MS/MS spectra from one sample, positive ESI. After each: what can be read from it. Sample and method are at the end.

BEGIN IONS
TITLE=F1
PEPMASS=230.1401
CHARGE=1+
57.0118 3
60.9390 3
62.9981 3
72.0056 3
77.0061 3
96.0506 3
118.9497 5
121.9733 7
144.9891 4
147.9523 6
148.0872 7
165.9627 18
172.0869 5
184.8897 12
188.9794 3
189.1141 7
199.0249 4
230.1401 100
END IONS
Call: Ion formula probably C12H16N5+. A better scan would help confirm this. Retention time: 7.3 min.

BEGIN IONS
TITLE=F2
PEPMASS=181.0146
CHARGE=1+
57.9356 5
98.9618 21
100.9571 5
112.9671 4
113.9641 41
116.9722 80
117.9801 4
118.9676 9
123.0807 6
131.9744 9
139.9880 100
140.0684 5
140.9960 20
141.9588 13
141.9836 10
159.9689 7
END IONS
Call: Reads as inorganic or metal-containing ion. Estimated probability 0.80. Retention time: 7.3 min.

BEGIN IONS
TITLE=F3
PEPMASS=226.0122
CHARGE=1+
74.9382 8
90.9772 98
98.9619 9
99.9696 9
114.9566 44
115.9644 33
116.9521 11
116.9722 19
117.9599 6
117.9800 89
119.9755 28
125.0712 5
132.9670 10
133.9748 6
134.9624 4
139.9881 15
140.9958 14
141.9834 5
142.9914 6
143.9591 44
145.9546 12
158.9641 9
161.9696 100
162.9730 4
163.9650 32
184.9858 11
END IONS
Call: Reads as inorganic or metal-containing ion. Estimated probability 0.80. Retention time: 7.4 min.

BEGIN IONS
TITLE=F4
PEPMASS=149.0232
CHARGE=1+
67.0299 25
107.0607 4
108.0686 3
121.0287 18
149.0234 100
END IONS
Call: Ion formula C8H5O3+; adduct and structure open. A better scan would help confirm this. Retention time: 7.5 min.

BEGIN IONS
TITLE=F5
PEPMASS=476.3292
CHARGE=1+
57.0708 12 C4H9+
211.1540 4
235.0520 42 C12H12O3P+
291.1146 49 C16H20O3P+
292.1183 8
296.1051 5
347.1772 100 C20H28O3P+
347.1978 8
348.1813 18
349.1852 5
403.2397 41 C24H36O3P+ loss of C4H11N
404.2436 11
422.0335 4
459.3026 10 C28H44O3P+ loss of NH3
END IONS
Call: Tentatively bis(2,4-ditert-butylphenyl) hydrogen phosphite, CC(C)(C)c1ccc(OP(O)Oc2ccc(C(C)(C)C)cc2C(C)(C)C)c(C(C)(C)C)c1 (C28H43O3P, [M+NH4]+). Class: Benzene and substituted derivatives. Estimated probability 0.58. Retention time: 7.5 min.
Ranked candidates for C28H43O3P [M+NH4]+: bis(2,4-ditert-butylphenyl) hydrogen phosphite, CC(C)(C)c1ccc(OP(O)Oc2ccc(C(C)(C)C)cc2C(C)(C)C)c(C(C)(C)C)c1 (0.58); other (0.42)

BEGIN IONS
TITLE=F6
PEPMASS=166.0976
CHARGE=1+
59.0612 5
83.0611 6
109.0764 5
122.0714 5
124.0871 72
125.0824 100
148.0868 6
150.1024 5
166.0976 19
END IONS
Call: C8H12N3O+; most likely C8H11N3O as [M+H]+. No structure assigned. Retention time: 7.6 min.

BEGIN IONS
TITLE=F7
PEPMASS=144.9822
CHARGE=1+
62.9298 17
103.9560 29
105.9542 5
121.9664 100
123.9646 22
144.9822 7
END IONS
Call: Reads as inorganic or metal-containing ion. Estimated probability 0.80. Retention time: 7.6 min.

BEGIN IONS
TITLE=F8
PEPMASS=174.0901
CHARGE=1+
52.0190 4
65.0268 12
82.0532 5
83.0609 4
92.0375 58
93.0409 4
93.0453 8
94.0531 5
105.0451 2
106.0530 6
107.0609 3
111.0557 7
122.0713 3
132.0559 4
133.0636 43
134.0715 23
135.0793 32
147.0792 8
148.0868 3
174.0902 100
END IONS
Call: Losses from the precursor: HCN to 147.0792. Low-mass fragments fit 134.0715 C7H8N3+, 132.0559 C7H6N3+, 107.0609 C6H7N2+. No formula scored well. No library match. Retention time: 7.7 min.

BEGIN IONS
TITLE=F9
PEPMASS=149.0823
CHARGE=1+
66.0346 5 C4H4N+ loss of C3H5N3
67.0298 100 C3H3N2+ loss of C4H6N2
107.0608 8 C6H7N2+ loss of CH2N2
108.0561 5 C5H6N3+ loss of C2H3N
108.0686 10 C6H8N2+•
109.0764 5 C6H9N2+ loss of CN2
149.0823 10 precursor
END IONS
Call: C7H9N4+; most likely C7H8N4 as [M+H]+. No structure assigned. Estimated probability 0.80. Retention time: 7.7 min.
Ranked candidates for C7H8N4 [M+H]+: (2,6-dimethylpyrimidin-4-yl)cyanamide, Cc1cc(NC#N)nc(C)n1 (0.40); (4,6-Dimethylpyrimidin-2-yl)cyanamide, Cc1cc(C)nc(NC#N)n1 (0.14); 5,7-dimethyl-[1,2,4]triazolo[1,5-a]pyrimidine, Cc1cc(C)n2ncnc2n1 (0.10); other (0.36)

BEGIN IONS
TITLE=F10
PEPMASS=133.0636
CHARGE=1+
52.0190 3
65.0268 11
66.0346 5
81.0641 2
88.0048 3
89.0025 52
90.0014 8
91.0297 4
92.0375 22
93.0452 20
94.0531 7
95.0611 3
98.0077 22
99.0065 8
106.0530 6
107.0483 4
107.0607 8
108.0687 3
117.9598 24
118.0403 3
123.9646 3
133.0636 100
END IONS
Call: Losses from the precursor: HCN to 106.0530. Low-mass fragments fit 118.0403 C6H4N3+, 95.0611 C5H7N2+, 93.0452 C5H5N2+, 91.0297 C5H3N2+. No formula scored well. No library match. Retention time: 7.7 min.

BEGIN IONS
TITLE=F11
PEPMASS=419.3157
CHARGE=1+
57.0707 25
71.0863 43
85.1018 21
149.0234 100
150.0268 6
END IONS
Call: Low-mass fragments fit 149.0234 C8H5O3+, 85.1018 C6H13+. Possible markers: 149.0234 (phthalate). No formula scored well. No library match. Retention time: 7.8 min.

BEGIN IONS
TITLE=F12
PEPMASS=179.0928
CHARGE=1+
56.0504 8 C3H6N+
59.9954 6
83.0608 7 C4H7N2+ loss of C4H4N2O
95.0609 20 C5H7N2+ loss of C3H4N2O
96.0561 8 C4H6N3+ loss of C4H5NO
97.0767 10 C5H9N2+ loss of C3H2N2O
98.9619 13
110.0718 8 C5H8N3+ loss of C3H3NO
111.0919 13 C6H11N2+ loss of C2N2O
116.9723 65
136.0872 11 C7H10N3+ loss of HNCO
137.0824 100 C6H9N4+ loss of C2H2O
139.0986 8
139.9880 44
162.1026 7
179.0927 13 precursor
END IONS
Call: C8H11N4O+; most likely C8H10N4O as [M+H]+. No structure assigned. A better scan would help confirm this. Estimated probability 0.79. Retention time: 7.8 min.

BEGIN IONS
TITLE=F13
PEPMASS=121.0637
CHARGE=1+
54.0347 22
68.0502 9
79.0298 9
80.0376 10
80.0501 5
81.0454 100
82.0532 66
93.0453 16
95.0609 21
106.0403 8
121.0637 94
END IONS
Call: Low-mass fragments fit 106.0403 C5H4N3+, 93.0453 C5H5N2+, 81.0454 C4H5N2+. No formula scored well. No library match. Retention time: 7.9 min.

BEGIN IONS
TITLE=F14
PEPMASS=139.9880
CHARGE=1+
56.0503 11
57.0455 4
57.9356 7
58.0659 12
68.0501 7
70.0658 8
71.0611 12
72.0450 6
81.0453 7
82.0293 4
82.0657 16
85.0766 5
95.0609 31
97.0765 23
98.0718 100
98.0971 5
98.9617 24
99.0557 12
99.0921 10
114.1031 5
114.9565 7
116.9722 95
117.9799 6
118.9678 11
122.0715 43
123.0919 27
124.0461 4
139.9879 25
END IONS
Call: Reads as inorganic or metal-containing ion. A better scan would help confirm this. Estimated probability 0.78. Retention time: 7.9 min.

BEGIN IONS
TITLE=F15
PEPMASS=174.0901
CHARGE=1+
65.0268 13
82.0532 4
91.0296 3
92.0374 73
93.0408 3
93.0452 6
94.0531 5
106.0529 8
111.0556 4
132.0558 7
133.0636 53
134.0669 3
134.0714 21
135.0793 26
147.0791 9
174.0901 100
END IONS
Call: Losses from the precursor: HCN to 147.0791. Low-mass fragments fit 134.0714 C7H8N3+, 132.0558 C7H6N3+. No formula scored well. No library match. Retention time: 8.0 min.

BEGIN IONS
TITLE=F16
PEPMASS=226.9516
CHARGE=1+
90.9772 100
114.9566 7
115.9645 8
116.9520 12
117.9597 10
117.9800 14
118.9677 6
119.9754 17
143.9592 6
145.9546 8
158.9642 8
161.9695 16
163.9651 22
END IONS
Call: Reads as inorganic or metal-containing ion. Estimated probability 0.80. Retention time: 8.1 min.

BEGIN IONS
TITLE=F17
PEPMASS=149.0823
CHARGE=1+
67.0298 100 C3H3N2+ loss of C4H6N2
107.0608 6 C6H7N2+ loss of CH2N2
108.0561 6 C5H6N3+ loss of C2H3N
108.0686 10 C6H8N2+•
109.0764 7 C6H9N2+ loss of CN2
149.0824 12 precursor
END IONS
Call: C7H9N4+; most likely C7H8N4 as [M+H]+. No structure assigned. Estimated probability 0.80. Retention time: 8.1 min.
Ranked candidates for C7H8N4 [M+H]+: (2,6-dimethylpyrimidin-4-yl)cyanamide, Cc1cc(NC#N)nc(C)n1 (0.40); (4,6-Dimethylpyrimidin-2-yl)cyanamide, Cc1cc(C)nc(NC#N)n1 (0.14); 5,7-dimethyl-[1,2,4]triazolo[1,5-a]pyrimidine, Cc1cc(C)n2ncnc2n1 (0.10); other (0.36)

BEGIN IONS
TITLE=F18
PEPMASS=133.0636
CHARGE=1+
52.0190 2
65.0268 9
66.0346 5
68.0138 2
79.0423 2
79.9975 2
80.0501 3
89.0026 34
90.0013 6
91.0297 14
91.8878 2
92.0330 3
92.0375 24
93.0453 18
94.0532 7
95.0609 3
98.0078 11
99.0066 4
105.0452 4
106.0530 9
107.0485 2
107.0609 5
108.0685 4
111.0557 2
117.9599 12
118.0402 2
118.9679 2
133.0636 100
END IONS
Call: Losses from the precursor: HCN to 106.0530. Low-mass fragments fit 118.0402 C6H4N3+, 105.0452 C6H5N2+, 93.0453 C5H5N2+, 91.0297 C5H3N2+, 80.0501 C5H6N+. No formula scored well. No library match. Retention time: 8.1 min.

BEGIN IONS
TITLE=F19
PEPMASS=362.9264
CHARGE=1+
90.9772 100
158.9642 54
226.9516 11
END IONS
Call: Likely salt cluster ion: C5H5O10Na6+. Estimated probability 0.94. Retention time: 8.2 min.

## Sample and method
Study organism: Homo sapiens
MS platform: Q Exactive
Study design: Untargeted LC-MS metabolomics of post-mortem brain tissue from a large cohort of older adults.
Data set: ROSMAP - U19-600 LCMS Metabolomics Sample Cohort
